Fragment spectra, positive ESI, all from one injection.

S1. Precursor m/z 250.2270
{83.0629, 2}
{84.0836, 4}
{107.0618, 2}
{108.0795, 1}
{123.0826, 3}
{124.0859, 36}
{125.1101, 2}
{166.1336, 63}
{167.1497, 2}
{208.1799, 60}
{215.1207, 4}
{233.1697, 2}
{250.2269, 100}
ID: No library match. No formula scored well. Neutral losses: C3H6 to 208.1799. By mass alone: 166.1336 C9H16N3+. Observed at 88 s.

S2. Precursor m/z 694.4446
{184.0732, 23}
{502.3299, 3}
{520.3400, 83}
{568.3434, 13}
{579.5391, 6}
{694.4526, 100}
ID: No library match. Tentative formulas, best first: C38H65NO8P+ (score 0.12, explains 71%). Observed at 74 s.

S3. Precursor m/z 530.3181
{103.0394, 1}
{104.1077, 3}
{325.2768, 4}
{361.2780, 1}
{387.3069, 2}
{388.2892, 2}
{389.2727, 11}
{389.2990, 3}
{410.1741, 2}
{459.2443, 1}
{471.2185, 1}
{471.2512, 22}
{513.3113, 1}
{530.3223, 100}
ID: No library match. No formula scored well. Neutral losses: C2H8NO4P to 389.2990. By mass alone: 104.1077 C5H14NO+, 103.0394 C4H7O3+. Observed at 91 s.

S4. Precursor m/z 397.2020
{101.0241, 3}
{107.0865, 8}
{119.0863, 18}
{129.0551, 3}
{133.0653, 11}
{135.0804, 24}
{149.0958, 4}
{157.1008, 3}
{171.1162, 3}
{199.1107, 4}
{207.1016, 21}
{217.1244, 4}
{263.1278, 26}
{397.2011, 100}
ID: Tentative composition C24H29O5+. Observed at 70 s.
Candidates for C24H30O6 [M+H-H2O]+, with the chance of each: Dimethyldibenzylidene sorbitol, Cc1ccc(C2OC3COC(c4ccc(C)c(C)c4)OC3C(C(O)CO)O2)cc1C, p=0.10; Cc1cc(C)cc(C2OC3COC(c4cc(C)cc(C)c4)OC3C(C(O)CO)O2)c1, p=0.03; none of these, p=0.87
Peaks: 101.0241 C4H5O3+; 107.0865 C8H11+; 119.0863 C9H11+; 129.0551 C6H9O3+; 133.0653 C9H9O+; 135.0804 C9H11O+; 149.0958 C10H13O+; 157.1008 C12H13+; 171.1162 C13H15+; 199.1107 C14H15O+; 207.1016 C12H15O3+; 263.1278 C15H19O4+; 397.2011 C24H29O5+ (precursor)

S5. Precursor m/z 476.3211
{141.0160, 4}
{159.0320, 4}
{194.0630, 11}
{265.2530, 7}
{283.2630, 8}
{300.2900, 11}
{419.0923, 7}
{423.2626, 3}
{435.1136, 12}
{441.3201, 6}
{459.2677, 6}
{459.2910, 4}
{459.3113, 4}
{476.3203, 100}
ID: Tentative composition C24H46NO8+. Observed at 80 s.

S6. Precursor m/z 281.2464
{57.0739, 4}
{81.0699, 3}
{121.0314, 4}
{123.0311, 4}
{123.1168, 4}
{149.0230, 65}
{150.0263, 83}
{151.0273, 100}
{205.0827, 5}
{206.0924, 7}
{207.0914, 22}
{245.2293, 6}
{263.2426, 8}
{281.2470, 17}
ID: Tentative composition C18H33O2+. This spectrum alone may not be enough to confirm it. Much of the strong signal is not assigned to this ion. Observed at 68 s.

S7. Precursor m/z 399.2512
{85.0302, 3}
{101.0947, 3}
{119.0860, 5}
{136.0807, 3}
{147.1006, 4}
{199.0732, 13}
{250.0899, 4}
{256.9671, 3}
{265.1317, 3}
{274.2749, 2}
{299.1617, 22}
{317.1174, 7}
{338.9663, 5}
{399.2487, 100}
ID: Likely Tri(butoxyethyl)phosphate, CCCCOCCOP(=O)(OCCOCCCC)OCCOCCCC or a close isomer (C18H39O7P, [M+H]+). Observed at 69 s.

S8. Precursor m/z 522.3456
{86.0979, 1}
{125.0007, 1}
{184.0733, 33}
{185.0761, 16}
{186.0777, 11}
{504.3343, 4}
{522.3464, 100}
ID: A weak lead: LPC 18:2, C26H50NO7P, [M+H]+. The selected precursor is its M+2 isotope peak. Observed at 73 s.

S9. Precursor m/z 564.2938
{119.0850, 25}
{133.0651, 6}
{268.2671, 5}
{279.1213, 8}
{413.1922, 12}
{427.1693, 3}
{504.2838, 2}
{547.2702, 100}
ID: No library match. No formula scored well. Neutral losses: NH3 to 547.2702. By mass alone: 119.0850 C9H11+. Observed at 89 s.

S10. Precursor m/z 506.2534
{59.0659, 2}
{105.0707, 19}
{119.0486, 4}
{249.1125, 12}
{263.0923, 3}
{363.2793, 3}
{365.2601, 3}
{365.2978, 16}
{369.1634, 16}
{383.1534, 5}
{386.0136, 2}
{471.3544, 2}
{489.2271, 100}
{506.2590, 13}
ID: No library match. No formula scored well. Neutral losses: NH3 to 489.2271. By mass alone: 105.0707 C8H9+. Observed at 91 s.

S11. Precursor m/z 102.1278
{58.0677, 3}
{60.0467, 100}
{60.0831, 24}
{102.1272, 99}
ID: Tentative composition C6H16N+. Observed at 92 s.

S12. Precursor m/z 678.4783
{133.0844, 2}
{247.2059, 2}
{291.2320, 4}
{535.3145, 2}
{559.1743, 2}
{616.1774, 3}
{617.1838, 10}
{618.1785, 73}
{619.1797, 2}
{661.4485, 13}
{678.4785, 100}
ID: Tentative composition C35H68NO11+. Observed at 90 s.

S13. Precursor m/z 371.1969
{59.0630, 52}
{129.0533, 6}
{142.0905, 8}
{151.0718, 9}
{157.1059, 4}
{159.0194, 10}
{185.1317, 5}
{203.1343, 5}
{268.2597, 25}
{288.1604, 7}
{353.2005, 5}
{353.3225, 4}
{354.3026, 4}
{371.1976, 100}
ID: Tentative composition C21H27N2O4+. This ion alone may not settle the call. Observed at 68 s.

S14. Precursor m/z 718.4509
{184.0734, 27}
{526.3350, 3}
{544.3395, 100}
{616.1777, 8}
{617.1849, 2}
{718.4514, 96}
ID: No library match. Tentative formulas, best first: C40H64NO10+ (score 0.09, explains 76%). Observed at 74 s.

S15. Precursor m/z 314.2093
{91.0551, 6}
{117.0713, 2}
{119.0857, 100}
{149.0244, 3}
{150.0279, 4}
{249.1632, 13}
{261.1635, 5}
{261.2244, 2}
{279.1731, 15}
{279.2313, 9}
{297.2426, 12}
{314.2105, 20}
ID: C20H28NO2+; most likely C20H24O2 as [M+NH4]+. No structure assigned. Observed at 77 s.
Peaks: 91.0551 C7H7+; 119.0857 C9H11+; 249.1632 C19H21+; 261.1635 C20H21+; 279.1731 C20H23O+; 314.2105 C20H28NO2+ (precursor)

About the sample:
Organism or sample type: Mus musculus
Study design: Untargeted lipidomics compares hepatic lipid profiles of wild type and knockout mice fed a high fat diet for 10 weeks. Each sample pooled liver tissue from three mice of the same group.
Genotype: wild type
Medium: high fat diet for 10 weeks
Method: QTOF positive mode
Material: liver
Project: Metabolomics Workbench ST000683 - GNPS - Untargeted Lipidomics for hepatic lipid profile wild type versus knockout
Tags: Metabolomics Workbench, ST000683, MS analysis
